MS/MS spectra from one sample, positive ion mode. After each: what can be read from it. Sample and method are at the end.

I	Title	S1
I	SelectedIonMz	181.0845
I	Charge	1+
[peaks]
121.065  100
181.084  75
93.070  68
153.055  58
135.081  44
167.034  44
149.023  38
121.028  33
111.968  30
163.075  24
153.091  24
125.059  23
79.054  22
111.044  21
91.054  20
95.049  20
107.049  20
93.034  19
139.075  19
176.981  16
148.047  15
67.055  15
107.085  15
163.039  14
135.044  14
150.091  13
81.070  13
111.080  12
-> Best ion formula, uncertain: C8H14NaO3+. A better scan would help confirm this. RT 77 s.

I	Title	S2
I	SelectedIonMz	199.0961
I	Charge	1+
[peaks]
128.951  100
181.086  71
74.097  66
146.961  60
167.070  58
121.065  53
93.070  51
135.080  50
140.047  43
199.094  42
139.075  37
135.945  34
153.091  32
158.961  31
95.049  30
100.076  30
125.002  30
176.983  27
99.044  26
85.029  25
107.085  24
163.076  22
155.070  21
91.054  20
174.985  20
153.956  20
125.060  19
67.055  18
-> Ion C10H15O4+, likely [M+H]+ of C10H14O4; structure open. A better scan would help confirm this. RT 79 s.
Peaks:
  67.055 = C5H7+ loss of C5H8O4
  85.029 = C4H5O2+ loss of C6H10O2
  91.054 = C7H7+ loss of C3H8O4
  93.070 = C7H9+ loss of C3H6O4
  95.049 = C6H7O+ loss of C4H8O3
  99.044 = C5H7O2+ loss of C5H8O2
  107.085 = C8H11+ loss of C2H4O4
  121.065 = C8H9O+ loss of C2H6O3
  125.060 = C7H9O2+ loss of C3H6O2
  135.080 = C9H11O+ loss of CH2O2 + H2O
  139.075 = C8H11O2+ loss of C2H4O2
  140.047 = C7H8O3+•
  153.091 = C9H13O2+ loss of CH2O2
  155.070 = C8H11O3+ loss of C2H4O
  163.076 = C10H11O2+ loss of 2 H2O
  167.070 = C9H11O3+ loss of CH4O
  181.086 = C10H13O3+ loss of H2O
  199.094 = precursor

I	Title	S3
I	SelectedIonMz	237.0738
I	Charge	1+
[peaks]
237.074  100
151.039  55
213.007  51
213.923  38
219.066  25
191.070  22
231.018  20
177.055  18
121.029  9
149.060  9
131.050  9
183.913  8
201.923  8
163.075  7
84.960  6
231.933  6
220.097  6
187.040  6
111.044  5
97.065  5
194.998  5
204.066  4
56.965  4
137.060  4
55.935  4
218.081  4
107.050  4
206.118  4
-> Best ion formula, uncertain: C10H14NaO5+. This ion alone may not settle the call. RT 80 s.

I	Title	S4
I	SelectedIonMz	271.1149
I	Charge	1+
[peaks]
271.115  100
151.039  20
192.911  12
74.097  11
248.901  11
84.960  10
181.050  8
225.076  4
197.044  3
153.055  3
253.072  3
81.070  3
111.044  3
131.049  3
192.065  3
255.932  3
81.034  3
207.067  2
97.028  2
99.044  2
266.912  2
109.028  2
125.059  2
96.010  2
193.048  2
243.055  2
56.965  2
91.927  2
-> By mass alone: 81.070 C6H9+, 81.034 C5H5O+, 74.097 C4H12N+. Formula: undetermined. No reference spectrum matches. RT 82 s.

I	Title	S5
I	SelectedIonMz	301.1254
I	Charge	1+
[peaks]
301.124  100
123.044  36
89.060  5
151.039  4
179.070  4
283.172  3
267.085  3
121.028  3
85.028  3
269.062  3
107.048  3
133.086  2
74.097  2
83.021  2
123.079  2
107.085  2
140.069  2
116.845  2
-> Best ion formula, uncertain: C12H22NaO7+. This ion alone may not settle the call. RT 83 s.
Peaks:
  85.028 = C4H5O2+
  89.060 = C4H9O2+
  107.048 = C7H7O+ loss of C5H15NaO6
  107.085 = C8H11+ loss of C4H11NaO7
  121.028 = C7H5O2+ loss of C5H17NaO5
  123.044 = C7H7O2+ loss of C5H15NaO5
  133.086 = C6H13O3+ loss of C6H9NaO4
  151.039 = C8H7O3+ loss of C4H15NaO4
  179.070 = C10H11O3+ loss of C2H11NaO4
  301.124 = precursor

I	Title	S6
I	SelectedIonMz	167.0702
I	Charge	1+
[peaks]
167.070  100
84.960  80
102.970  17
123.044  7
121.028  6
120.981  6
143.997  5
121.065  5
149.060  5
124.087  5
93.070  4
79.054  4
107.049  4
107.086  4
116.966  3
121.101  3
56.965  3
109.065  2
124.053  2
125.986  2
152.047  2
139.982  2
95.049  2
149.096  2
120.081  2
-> Composition C9H11O3+; not identified further. A better scan would help confirm this. RT 82 s.

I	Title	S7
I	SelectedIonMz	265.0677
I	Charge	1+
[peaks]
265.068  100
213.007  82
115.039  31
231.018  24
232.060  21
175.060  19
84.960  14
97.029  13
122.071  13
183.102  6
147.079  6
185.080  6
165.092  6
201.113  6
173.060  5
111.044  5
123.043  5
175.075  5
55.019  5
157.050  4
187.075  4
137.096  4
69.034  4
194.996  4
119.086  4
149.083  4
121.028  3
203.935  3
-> Composition C11H14NaO6+; not identified further. This ion alone may not settle the call. RT 76 s.

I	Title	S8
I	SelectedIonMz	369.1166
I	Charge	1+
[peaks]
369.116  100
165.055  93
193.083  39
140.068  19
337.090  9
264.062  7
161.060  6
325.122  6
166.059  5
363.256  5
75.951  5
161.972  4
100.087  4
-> Ion C15H22NaO9+, likely [M+Na]+ of C15H22O9; structure open. A better scan would help confirm this. RT 84 s.
Peaks:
  161.060 = C10H9O2+
  165.055 = C9H9O3+
  193.083 = C9H14NaO3+ loss of C6H8O6
  337.090 = C14H18NaO8+ loss of CH4O
  369.116 = precursor
Ranked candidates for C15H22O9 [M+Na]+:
  aucubin, OCC1=CC(O)C2C=COC(OC3OC(CO)C(O)C(O)C3O)C12 26%
  something else 74%

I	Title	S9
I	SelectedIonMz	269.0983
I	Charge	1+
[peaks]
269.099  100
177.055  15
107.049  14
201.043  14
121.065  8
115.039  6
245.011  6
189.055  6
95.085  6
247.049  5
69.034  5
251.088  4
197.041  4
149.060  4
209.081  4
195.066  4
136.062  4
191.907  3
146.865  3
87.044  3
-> Precursor loses H2O to 251.088. By mass alone: 115.039 C5H7O3+, 107.049 C7H7O+, 95.085 C7H11+, 87.044 C4H7O2+, 69.034 C4H5O+. Formula: undetermined. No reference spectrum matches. RT 71 s.

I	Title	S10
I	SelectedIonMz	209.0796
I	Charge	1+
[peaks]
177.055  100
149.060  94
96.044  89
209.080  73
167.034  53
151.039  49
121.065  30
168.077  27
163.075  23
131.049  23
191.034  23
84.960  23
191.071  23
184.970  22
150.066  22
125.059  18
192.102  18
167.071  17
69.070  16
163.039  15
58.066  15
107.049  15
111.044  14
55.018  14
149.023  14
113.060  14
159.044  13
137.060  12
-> Best ion formula, uncertain: C11H13O4+. Possibly formed in the source. RT 86 s.
Peaks:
  55.018 = C3H3O+ loss of C8H10O3
  69.070 = C5H9+ loss of C6H4O4
  107.049 = C7H7O+ loss of C4H6O3
  111.044 = C6H7O2+ loss of C5H6O2
  113.060 = C6H9O2+ loss of C5H4O2
  121.065 = C8H9O+ loss of C3H4O3
  125.059 = C7H9O2+ loss of C4H4O2
  131.049 = C9H7O+ loss of C2H6O3
  149.023 = C8H5O3+ loss of C3H8O
  149.060 = C9H9O2+ loss of C2H4O2
  151.039 = C8H7O3+ loss of C3H6O
  159.044 = C10H7O2+ loss of CH6O2
  163.039 = C9H7O3+ loss of C2H6O
  163.075 = C10H11O2+ loss of CH2O2
  167.034 = C8H7O4+ loss of C3H6
  167.071 = C9H11O3+ loss of C2H2O
  177.055 = C10H9O3+ loss of CH4O
  191.071 = C11H11O3+ loss of H2O
  209.080 = precursor

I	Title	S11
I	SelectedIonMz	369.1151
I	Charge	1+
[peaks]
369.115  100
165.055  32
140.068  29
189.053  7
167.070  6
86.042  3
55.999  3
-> Tentatively aucubin, OCC1=CC(O)C2C=COC(OC3OC(CO)C(O)C(O)C3O)C12 or a related isomer (C15H22O9, [M+Na]+). RT 73 s.
Peaks:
  165.055 = C9H9O3+
  167.070 = C9H11O3+
  189.053 = C9H10NaO3+ loss of C6H12O6
  369.115 = precursor
Ranked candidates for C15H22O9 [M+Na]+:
  aucubin, OCC1=CC(O)C2C=COC(OC3OC(CO)C(O)C(O)C3O)C12 32%
  something else 68%

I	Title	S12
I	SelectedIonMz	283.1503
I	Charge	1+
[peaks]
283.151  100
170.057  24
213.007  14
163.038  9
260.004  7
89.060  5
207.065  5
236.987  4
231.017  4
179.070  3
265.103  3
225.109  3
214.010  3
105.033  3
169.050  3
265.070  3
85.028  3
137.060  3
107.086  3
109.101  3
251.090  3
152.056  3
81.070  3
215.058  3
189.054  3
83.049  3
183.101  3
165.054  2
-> By mass alone: 109.101 C8H13+, 107.086 C8H11+, 89.060 C4H9O2+, 85.028 C4H5O2+, 83.049 C5H7O+, 81.070 C6H9+. Commonly read as 89.060 (polyethylene glycol unit), though other structures fit. Formula: undetermined. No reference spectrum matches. RT 78 s.

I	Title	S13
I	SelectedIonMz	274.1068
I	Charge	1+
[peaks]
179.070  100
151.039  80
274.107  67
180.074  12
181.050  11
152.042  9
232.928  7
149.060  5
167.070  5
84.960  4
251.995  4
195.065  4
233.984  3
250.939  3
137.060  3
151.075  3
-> Best ion formula, uncertain: C15H16NO4+. This ion alone may not settle the call. RT 80 s.
Peaks:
  149.060 = C9H9O2+ loss of C6H7NO2
  151.039 = C8H7O3+ loss of C7H9NO
  167.070 = C9H11O3+ loss of C6H5NO
  179.070 = C10H11O3+ loss of C5H5NO
  181.050 = C9H9O4+ loss of C6H7N
  274.107 = precursor

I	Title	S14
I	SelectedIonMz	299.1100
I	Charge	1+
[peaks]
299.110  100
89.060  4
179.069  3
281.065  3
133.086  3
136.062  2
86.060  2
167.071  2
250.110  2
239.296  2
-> Best ion formula, uncertain: C12H20NaO7+. The call may need more than this one scan. RT 73 s.
Peaks:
  89.060 = C4H9O2+
  133.086 = C6H13O3+ loss of C6H7NaO4
  167.071 = C9H11O3+ loss of C3H9NaO4
  179.069 = C8H12NaO3+ loss of C4H8O4
  299.110 = precursor
Ranked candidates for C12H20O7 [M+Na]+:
  Triethyl citrate, CCOC(=O)CC(O)(CC(=O)OCC)C(=O)OCC 44%
  something else 56%

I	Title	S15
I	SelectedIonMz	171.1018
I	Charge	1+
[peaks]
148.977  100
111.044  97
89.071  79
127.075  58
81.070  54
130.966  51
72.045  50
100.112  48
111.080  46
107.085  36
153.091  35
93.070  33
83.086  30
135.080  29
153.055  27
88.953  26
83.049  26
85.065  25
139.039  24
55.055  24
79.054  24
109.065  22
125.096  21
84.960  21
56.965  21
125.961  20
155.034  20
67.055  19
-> Composition C9H15O3+; not identified further. A better scan would help confirm this. RT 85 s.
Peaks:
  55.055 = C4H7+ loss of C5H8O3
  67.055 = C5H7+ loss of C4H8O3
  79.054 = C6H7+ loss of C3H8O3
  81.070 = C6H9+ loss of C3H6O3
  83.049 = C5H7O+ loss of C4H8O2
  83.086 = C6H11+ loss of C3H4O3
  85.065 = C5H9O+ loss of C4H6O2
  93.070 = C7H9+ loss of C2H6O3
  107.085 = C8H11+ loss of CH2O2 + H2O
  109.065 = C7H9O+ loss of C2H6O2
  111.044 = C6H7O2+ loss of C3H8O
  111.080 = C7H11O+ loss of C2H4O2
  125.096 = C8H13O+ loss of CH2O2
  127.075 = C7H11O2+ loss of C2H4O
  135.080 = C9H11O+ loss of 2 H2O
  153.091 = C9H13O2+ loss of H2O

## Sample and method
Organism or sample type: Mus musculus
Instrument: Q Exactive
Preparation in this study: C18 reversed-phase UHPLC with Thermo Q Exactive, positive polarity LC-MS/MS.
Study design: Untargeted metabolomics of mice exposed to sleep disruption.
Strain: C57BL/6N
Method: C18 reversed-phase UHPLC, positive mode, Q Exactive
Treatment: sleep disruption (group not specified)
Title: ONR MouseStudy
Tags: Sleep disruption
MassIVE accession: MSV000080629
